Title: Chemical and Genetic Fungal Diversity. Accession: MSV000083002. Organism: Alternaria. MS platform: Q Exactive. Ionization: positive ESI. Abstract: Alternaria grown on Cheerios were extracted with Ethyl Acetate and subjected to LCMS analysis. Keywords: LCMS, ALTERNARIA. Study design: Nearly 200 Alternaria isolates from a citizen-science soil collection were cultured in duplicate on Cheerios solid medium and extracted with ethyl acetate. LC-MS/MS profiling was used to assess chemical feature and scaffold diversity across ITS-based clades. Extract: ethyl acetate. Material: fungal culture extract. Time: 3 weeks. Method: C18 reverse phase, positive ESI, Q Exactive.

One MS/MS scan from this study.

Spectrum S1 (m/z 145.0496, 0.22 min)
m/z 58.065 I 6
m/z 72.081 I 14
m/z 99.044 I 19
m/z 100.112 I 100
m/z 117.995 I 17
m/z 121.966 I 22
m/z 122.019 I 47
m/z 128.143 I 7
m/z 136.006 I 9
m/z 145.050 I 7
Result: The ion is C6H9O4+. Much of the strong signal is not assigned to this ion.
